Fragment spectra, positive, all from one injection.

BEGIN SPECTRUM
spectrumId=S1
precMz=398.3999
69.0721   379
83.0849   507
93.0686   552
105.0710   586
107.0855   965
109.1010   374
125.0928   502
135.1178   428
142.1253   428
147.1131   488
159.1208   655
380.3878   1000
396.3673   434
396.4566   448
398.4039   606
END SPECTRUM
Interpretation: Ion formula probably C25H52NO2+. Estimated probability 0.77. Elutes at 610 s.
Assigned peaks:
83.0849 C6H11+
93.0686 C7H9+
105.0710 C8H9+
107.0855 C8H11+
109.1010 C8H13+
135.1178 C10H15+
380.3878 C25H50NO+ (H2O lost)
398.4039 C25H52NO2+ (precursor)

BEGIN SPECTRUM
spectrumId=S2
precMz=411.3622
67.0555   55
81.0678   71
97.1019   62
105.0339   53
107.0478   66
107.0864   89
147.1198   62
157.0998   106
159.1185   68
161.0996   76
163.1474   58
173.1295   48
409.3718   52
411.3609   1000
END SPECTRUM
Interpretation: Composition C29H47O+; not identified further. A better scan would help confirm this. Estimated probability 0.96. Elutes at 611 s.
Assigned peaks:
67.0555 C5H7+
97.1019 C7H13+
105.0339 C7H5O+
107.0478 C7H7O+
107.0864 C8H11+
157.0998 C12H13+
159.1185 C12H15+
163.1474 C12H19+
411.3609 C29H47O+ (precursor)
Structure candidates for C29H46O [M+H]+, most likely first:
0.18 Stigmasta-3,5-dien-7-one, CCC(CCC(C)C1CCC2C3C(=O)C=C4C=CCCC4(C)C3CCC12C)C(C)C
0.17 CCC(CCC(C)C1CCC2C3=CC=C4CC(O)C=CC4(C)C3CCC21C)C(C)C
0.11 CCC(C=CC(C)C1CCC2C3CC(=O)C4CC=CCC4(C)C3CCC12C)C(C)C
0.54 none of these

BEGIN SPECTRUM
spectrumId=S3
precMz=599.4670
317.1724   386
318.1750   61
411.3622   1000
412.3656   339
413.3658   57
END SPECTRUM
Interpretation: Likely formula C38H62O5 ([M+H]+, ion C38H63O5+). Estimated probability 0.74. Elutes at 612 s.
Assigned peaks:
317.1724 C19H25O4+
411.3622 C29H47O+
Structure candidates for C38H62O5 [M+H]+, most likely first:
0.15 CCC(CCC(C)C1CCC2C3C(=O)C=C4CC(OC(=O)CCCCCCCC(=O)O)CCC4(C)C3CCC12C)C(C)C (in silico)
0.85 none of these

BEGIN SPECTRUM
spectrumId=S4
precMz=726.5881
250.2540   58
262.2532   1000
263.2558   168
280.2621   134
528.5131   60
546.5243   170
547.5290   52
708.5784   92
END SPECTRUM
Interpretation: A weak lead: HexCer 36:2;O2, C42H79NO8, [M+H]+. Estimated probability 0.64. Elutes at 613 s.
Assigned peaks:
250.2540 C17H32N+
262.2532 C18H32N+
280.2621 C18H34NO+
528.5131 C36H66NO+
546.5243 C36H68NO2+
708.5784 C42H78NO7+ (H2O lost)

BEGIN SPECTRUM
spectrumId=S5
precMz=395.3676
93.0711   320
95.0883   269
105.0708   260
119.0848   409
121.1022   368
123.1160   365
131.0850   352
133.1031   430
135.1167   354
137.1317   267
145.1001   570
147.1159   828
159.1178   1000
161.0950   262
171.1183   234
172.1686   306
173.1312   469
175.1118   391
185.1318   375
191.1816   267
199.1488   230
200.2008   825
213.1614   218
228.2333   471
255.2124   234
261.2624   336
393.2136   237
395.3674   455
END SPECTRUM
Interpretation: Likely formula C29H50O2 ([M+H-2H2O]+, ion C29H47+). A better scan would help confirm this. Estimated probability 0.81. Elutes at 618 s.
Assigned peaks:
93.0711 C7H9+
105.0708 C8H9+
119.0848 C9H11+
121.1022 C9H13+
123.1160 C9H15+
131.0850 C10H11+
133.1031 C10H13+
135.1167 C10H15+
137.1317 C10H17+
145.1001 C11H13+
147.1159 C11H15+
159.1178 C12H15+
171.1183 C13H15+
173.1312 C13H17+
185.1318 C14H17+
191.1816 C14H23+
199.1488 C15H19+
255.2124 C19H27+
395.3674 C29H47+ (precursor)

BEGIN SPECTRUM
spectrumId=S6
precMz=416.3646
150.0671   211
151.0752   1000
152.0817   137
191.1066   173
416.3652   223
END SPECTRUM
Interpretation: Ranked ion formulas (unconfirmed): C26H46N3O+ 0.61. The first would be C26H45N3O as [M+H]+. Under C26H46N3O+: peaks explained: 152.0817 C7H10N3O+, 150.0671 C7H8N3O+. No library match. Elutes at 623 s.

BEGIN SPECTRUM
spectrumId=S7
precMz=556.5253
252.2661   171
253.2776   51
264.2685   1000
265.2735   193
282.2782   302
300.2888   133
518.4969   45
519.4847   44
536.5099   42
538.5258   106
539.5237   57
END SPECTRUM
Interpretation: A weak lead: Cer 34:0;O3, C34H69NO4, [M+H]+. Estimated probability 0.59. Elutes at 628 s.
Assigned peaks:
252.2661 C17H34N+
264.2685 C18H34N+
282.2782 C18H36NO+
300.2888 C18H38NO2+
538.5258 C34H68NO3+ (H2O lost)

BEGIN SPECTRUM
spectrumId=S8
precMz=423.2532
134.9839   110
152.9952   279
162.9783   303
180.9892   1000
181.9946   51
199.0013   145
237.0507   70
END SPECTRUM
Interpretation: Tentatively dibutyl 2-dibutoxyphosphorylbutanedioate, CCCCOC(=O)CC(C(=O)OCCCC)P(=O)(OCCCC)OCCCC (C20H39O7P, [M+H]+). A better scan would help confirm this. Estimated probability 0.58. Elutes at 637 s.
Assigned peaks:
134.9839 C3H4O4P+
152.9952 C3H6O5P+
162.9783 C4H4O5P+
180.9892 C4H6O6P+
237.0507 C8H14O6P+
Structure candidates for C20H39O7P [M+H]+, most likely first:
0.58 dibutyl 2-dibutoxyphosphorylbutanedioate, CCCCOC(=O)CC(C(=O)OCCCC)P(=O)(OCCCC)OCCCC
0.42 none of these

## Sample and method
Sample origin: Homo sapiens
MS platform: maXis
Study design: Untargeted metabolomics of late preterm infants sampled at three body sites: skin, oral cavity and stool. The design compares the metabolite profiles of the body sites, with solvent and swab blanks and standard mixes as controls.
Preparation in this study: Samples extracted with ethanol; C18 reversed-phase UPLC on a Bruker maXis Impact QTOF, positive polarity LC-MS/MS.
Material: feces
Clinical group: healthy late preterm infant
Method: C18 RP-UPLC maXis Impact positive mode
Tags: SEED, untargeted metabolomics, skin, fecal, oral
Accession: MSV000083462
